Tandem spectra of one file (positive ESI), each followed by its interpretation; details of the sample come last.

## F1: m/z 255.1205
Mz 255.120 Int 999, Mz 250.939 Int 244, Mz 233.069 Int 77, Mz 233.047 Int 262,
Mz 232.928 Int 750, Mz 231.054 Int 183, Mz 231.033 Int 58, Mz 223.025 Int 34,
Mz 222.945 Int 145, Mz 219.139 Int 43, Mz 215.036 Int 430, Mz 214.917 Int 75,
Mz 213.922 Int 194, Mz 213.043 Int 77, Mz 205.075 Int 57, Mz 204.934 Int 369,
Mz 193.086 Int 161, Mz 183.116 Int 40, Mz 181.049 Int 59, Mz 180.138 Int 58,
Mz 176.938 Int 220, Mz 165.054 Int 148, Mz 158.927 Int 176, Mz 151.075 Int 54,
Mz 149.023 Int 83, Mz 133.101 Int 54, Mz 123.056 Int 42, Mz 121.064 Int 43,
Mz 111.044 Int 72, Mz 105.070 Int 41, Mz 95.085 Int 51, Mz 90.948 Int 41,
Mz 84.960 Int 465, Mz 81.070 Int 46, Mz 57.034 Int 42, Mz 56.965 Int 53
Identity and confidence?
Reads as inorganic or metal-containing ion. A better scan would help confirm this. Eluted at 2.3 min.

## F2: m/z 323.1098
Mz 323.110 Int 999 (C14H20NaO7+ (precursor)), Mz 291.085 Int 33 (C13H16NaO6+ loss of CH4O), Mz 265.087 Int 13, Mz 249.069 Int 53,
Mz 248.065 Int 264 (C11H13NaO5+•)
Annotation?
Ion formula probably C14H20NaO7+. Eluted at 2.3 min.
Structure candidates for C14H20O7 [M+Na]+, most likely first: 3,4-dimethoxy-2,5-bis(methoxymethoxy)-6-methylbenzaldehyde, COCOc1c(C)c(C=O)c(OCOC)c(OC)c1OC (0.14); not listed (0.86)

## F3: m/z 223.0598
Mz 223.060 Int 999 (C11H11O5+ (precursor)), Mz 219.108 Int 40, Mz 208.037 Int 86 (C10H8O5+•), Mz 201.097 Int 33,
Mz 200.973 Int 196, Mz 199.997 Int 94, Mz 199.064 Int 37, Mz 190.027 Int 91 (C10H6O4+•),
Mz 179.126 Int 27, Mz 178.122 Int 324, Mz 177.956 Int 80, Mz 176.980 Int 96,
Mz 175.027 Int 33, Mz 165.055 Int 574 (C9H9O3+ loss of C2H2O2), Mz 163.075 Int 41, Mz 163.039 Int 219 (C9H7O3+ loss of C2H4O2),
Mz 159.969 Int 124, Mz 159.946 Int 30, Mz 156.983 Int 46, Mz 155.975 Int 199,
Mz 149.024 Int 35 (C8H5O3+ loss of C3H6O2), Mz 141.959 Int 169, Mz 135.044 Int 101 (C8H7O2+ loss of C3H4O3), Mz 121.065 Int 308 (C8H9O+),
Mz 119.086 Int 27, Mz 119.049 Int 331 (C8H7O+), Mz 113.964 Int 50, Mz 107.049 Int 38 (C7H7O+),
Mz 95.085 Int 31, Mz 95.049 Int 24 (C6H7O+), Mz 93.070 Int 456 (C7H9+), Mz 91.054 Int 140 (C7H7+),
Mz 79.054 Int 114 (C6H7+), Mz 72.937 Int 27, Mz 60.081 Int 120, Mz 58.066 Int 405
Which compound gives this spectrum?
Ion formula probably C11H11O5+. Eluted at 2.3 min.

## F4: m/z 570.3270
Mz 570.327 Int 168 (C29H48NO10+ (precursor)), Mz 425.272 Int 255, Mz 424.269 Int 999 (C23H38NO6+), Mz 406.259 Int 83 (C23H36NO5+),
Mz 346.238 Int 91 (C21H32NO3+), Mz 328.226 Int 117 (C21H30NO2+), Mz 310.216 Int 85 (C21H28NO+), Mz 226.180 Int 47 (C13H24NO2+),
Mz 212.165 Int 40 (C12H22NO2+), Mz 208.170 Int 57 (C13H22NO+), Mz 194.154 Int 50 (C12H20NO+), Mz 94.065 Int 103 (C6H8N+),
Mz 91.054 Int 65 (C7H7+), Mz 85.028 Int 75 (C4H5O2+), Mz 75.044 Int 455 (C3H7O2+), Mz 73.029 Int 74 (C3H5O2+),
Mz 57.034 Int 83 (C3H5O+)
Which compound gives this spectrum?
C29H48NO10+; most likely C29H47NO10 as [M+H]+. No structure assigned. Eluted at 2.3 min.

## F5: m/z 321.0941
Mz 321.094 Int 999 (C14H18NaO7+ (precursor)), Mz 247.054 Int 13, Mz 246.049 Int 129 (C11H11NaO5+•), Mz 244.811 Int 10,
Mz 229.084 Int 9 (C12H14NaO3+ loss of C2H4O4), Mz 153.054 Int 13 (C8H9O3+), Mz 141.017 Int 9, Mz 126.976 Int 9,
Mz 62.982 Int 9
Identity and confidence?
Ion formula probably C14H18NaO7+. Eluted at 2.3 min.
Structure candidates for C14H18O7 [M+Na]+, most likely first: COc1cc(C=CC(=O)OC(CO)CO)cc(OC)c1O (0.06); COc1cc(C=CC(=O)O)cc(OC)c1OC(CO)CO (in silico) (0.05); not listed (0.89)

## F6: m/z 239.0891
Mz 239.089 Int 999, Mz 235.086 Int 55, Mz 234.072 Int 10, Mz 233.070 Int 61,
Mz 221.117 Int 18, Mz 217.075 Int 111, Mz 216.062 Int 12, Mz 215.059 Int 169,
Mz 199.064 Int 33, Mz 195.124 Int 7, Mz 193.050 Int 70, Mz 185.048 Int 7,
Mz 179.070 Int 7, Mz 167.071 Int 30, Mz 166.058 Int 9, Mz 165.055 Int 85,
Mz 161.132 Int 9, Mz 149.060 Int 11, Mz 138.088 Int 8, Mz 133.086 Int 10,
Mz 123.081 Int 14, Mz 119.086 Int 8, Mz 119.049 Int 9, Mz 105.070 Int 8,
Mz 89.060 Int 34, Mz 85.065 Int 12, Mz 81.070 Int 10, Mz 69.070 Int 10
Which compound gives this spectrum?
The ion is C10H16NaO5+. A better scan would help confirm this. Eluted at 2.3 min.

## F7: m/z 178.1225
Mz 178.123 Int 999 (C11H16NO+ (precursor)), Mz 152.023 Int 77, Mz 145.028 Int 28, Mz 143.018 Int 46,
Mz 120.053 Int 40, Mz 119.049 Int 449 (C8H7O+ loss of C3H9N), Mz 91.054 Int 98 (C7H7+ loss of C4H9NO), Mz 58.066 Int 184 (C3H8N+)
Identity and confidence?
The ion is C11H16NO+. A better scan would help confirm this. Eluted at 2.3 min.
Structure candidates for C11H16NO [M]+, most likely first: (3-formylphenyl)methyl-trimethylazanium, C[N+](C)(C)Cc1cccc(C=O)c1 (0.07); (2-formylphenyl)methyl-trimethylazanium, C[N+](C)(C)Cc1ccccc1C=O (0.04); not listed (0.89)

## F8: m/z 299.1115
Mz 281.101 Int 91 (C14H17O6+ loss of H2O), Mz 226.079 Int 106, Mz 225.076 Int 557 (C11H13O5+ loss of C3H6O2), Mz 223.060 Int 96 (C11H11O5+ loss of C3H8O2),
Mz 211.056 Int 169, Mz 210.052 Int 999 (C10H10O5+•), Mz 208.069 Int 43, Mz 207.065 Int 634 (C11H11O4+ loss of C3H8O3),
Mz 193.049 Int 263 (C10H9O4+), Mz 175.039 Int 232, Mz 147.044 Int 60 (C9H7O2+), Mz 123.044 Int 54 (C7H7O2+),
Mz 121.065 Int 54 (C8H9O+), Mz 119.049 Int 61 (C8H7O+), Mz 103.055 Int 54 (C8H7+), Mz 91.054 Int 44 (C7H7+),
Mz 89.060 Int 56 (C4H9O2+), Mz 75.044 Int 47 (C3H7O2+), Mz 57.034 Int 50 (C3H5O+)
Annotation?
C14H19O7+; most likely C14H18O7 as [M+H]+. No structure assigned. Eluted at 2.3 min.
Structure candidates for C14H18O7 [M+H]+, most likely first: COc1cc(C=CC(=O)O)cc(OC)c1OCC(O)CO (in silico) (0.05); COc1cc(C=CC(=O)O)cc(OC)c1OC(CO)CO (in silico) (0.05); not listed (0.90)

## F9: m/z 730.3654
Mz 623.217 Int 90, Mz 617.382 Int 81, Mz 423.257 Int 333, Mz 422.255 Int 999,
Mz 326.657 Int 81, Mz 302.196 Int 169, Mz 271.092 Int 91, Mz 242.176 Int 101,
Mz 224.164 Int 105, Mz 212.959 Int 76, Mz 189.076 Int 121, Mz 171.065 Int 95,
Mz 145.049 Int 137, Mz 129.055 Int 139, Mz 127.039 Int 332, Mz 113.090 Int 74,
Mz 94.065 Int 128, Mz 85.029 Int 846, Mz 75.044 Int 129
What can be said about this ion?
By mass alone: 127.039 C6H7O3+, 94.065 C6H8N+, 85.029 C4H5O2+, 75.044 C3H7O2+. Eluted at 2.4 min.

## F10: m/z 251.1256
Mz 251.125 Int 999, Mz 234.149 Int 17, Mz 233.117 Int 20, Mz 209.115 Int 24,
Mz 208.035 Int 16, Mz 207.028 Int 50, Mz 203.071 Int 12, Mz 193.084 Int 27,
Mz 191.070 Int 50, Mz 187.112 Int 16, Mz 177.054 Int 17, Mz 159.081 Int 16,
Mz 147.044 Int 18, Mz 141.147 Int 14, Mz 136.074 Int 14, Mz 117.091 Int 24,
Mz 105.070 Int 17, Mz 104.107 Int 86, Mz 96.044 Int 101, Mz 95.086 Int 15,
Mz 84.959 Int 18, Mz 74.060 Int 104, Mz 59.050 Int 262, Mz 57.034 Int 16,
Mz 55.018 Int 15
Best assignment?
Ion formula probably C12H20NaO4+. A better scan would help confirm this. Eluted at 2.4 min.

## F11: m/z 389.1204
Mz 389.121 Int 720 (C18H22NaO8+ (precursor)), Mz 328.284 Int 67, Mz 310.273 Int 69, Mz 193.044 Int 87,
Mz 192.039 Int 999 (C8H9NaO4+•), Mz 133.086 Int 54 (C6H13O3+), Mz 81.070 Int 40 (C6H9+)
Identity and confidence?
Ion formula probably C18H22NaO8+. Eluted at 2.4 min.

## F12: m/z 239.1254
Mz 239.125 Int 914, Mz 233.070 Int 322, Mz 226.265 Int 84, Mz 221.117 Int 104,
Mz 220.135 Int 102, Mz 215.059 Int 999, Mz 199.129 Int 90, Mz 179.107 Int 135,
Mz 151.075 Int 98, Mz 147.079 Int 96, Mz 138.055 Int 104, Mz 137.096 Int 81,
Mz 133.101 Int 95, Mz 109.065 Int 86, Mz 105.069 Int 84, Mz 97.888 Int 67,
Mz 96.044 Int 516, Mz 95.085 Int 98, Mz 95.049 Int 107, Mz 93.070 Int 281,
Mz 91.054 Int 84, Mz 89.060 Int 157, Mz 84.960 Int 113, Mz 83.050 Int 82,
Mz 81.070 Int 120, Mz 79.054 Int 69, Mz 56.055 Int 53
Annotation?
Ion formula probably C11H20NaO4+. Another ion of the same compound would help confirm this. Eluted at 2.4 min.

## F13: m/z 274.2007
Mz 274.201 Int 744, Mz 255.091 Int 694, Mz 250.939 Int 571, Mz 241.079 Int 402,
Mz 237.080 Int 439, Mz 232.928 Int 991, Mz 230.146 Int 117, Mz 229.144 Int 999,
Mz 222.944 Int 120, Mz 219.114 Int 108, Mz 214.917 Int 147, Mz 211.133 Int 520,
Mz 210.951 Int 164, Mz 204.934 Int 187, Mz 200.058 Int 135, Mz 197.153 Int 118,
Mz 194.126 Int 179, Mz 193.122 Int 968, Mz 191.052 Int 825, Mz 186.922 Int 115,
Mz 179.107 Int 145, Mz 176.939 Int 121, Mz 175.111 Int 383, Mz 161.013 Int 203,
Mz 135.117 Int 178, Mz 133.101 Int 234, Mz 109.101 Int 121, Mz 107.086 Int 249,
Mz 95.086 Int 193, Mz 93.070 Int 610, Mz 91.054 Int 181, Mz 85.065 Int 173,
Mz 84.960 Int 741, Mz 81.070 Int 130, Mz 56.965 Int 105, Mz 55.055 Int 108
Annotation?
Ion formula probably C14H28NO4+. Eluted at 2.4 min.

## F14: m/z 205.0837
Mz 205.084 Int 999 (C10H14NaO3+ (precursor)), Mz 163.112 Int 54, Mz 147.080 Int 70 (C10H11O+ loss of H3NaO2), Mz 145.101 Int 23,
Mz 145.065 Int 45 (C10H9O+ loss of H5NaO2), Mz 139.982 Int 60, Mz 135.117 Int 26, Mz 126.055 Int 46,
Mz 123.080 Int 20 (C8H11O+ loss of C2H3NaO2), Mz 122.068 Int 26, Mz 121.065 Int 474 (C8H9O+ loss of C2H5NaO2), Mz 119.085 Int 44 (C9H11+ loss of CH3NaO3),
Mz 117.070 Int 22 (C9H9+ loss of CH5NaO3), Mz 116.053 Int 21, Mz 93.070 Int 120 (C7H9+), Mz 69.034 Int 20 (C4H5O+)
Identity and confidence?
Ion formula probably C10H14NaO3+. A better scan would help confirm this. Eluted at 2.4 min.

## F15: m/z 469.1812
Mz 451.169 Int 86 (C21H27N2O9+ loss of H2O), Mz 433.159 Int 93 (C21H25N2O8+ loss of 2 H2O), Mz 415.148 Int 51 (C21H23N2O7+ loss of 3 H2O), Mz 331.128 Int 138 (C17H19N2O5+),
Mz 326.143 Int 105, Mz 325.139 Int 465 (C15H21N2O6+), Mz 316.053 Int 77, Mz 308.132 Int 89,
Mz 307.128 Int 574 (C15H19N2O5+), Mz 289.118 Int 99 (C15H17N2O4+), Mz 192.085 Int 129, Mz 191.081 Int 999 (C10H11N2O2+),
Mz 175.087 Int 52 (C10H11N2O+), Mz 109.028 Int 129 (C6H5O2+), Mz 83.049 Int 47 (C5H7O+), Mz 81.034 Int 226 (C5H5O+)
What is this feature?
Ion formula probably C21H29N2O10+. Eluted at 2.5 min.

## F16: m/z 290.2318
Mz 290.232 Int 101 (C15H32NO4+ (precursor)), Mz 257.086 Int 53, Mz 248.079 Int 87, Mz 228.168 Int 128,
Mz 227.164 Int 999 (C13H23O3+ loss of C2H9NO), Mz 209.153 Int 408 (C13H21O2+ loss of C2H11NO2), Mz 191.143 Int 118 (C13H19O+ loss of C2H13NO3), Mz 173.133 Int 97 (C13H17+),
Mz 169.122 Int 42, Mz 151.112 Int 250 (C10H15O+), Mz 149.133 Int 54 (C11H17+), Mz 128.115 Int 52,
Mz 127.112 Int 539 (C8H15O+), Mz 127.075 Int 50 (C7H11O2+), Mz 123.080 Int 112 (C8H11O+), Mz 121.101 Int 43 (C9H13+),
Mz 109.101 Int 526 (C8H13+), Mz 107.086 Int 42 (C8H11+), Mz 105.070 Int 42 (C8H9+), Mz 99.081 Int 79 (C6H11O+),
Mz 99.044 Int 43 (C5H7O2+), Mz 91.054 Int 89 (C7H7+), Mz 90.977 Int 231, Mz 71.049 Int 113 (C4H7O+)
Which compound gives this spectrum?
C15H32NO4+; most likely C15H28O4 as [M+NH4]+. No structure assigned. Eluted at 2.5 min.

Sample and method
Organism: Mus musculus
Mass spectrometer: Q Exactive
Preparation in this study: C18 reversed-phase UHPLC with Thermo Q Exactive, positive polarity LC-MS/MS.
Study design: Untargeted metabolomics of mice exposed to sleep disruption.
Treatment: sleep disruption (group not specified)
Method: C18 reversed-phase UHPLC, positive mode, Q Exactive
Strain: C57BL/6N
Study: ONR MouseStudy
Tags: Sleep disruption
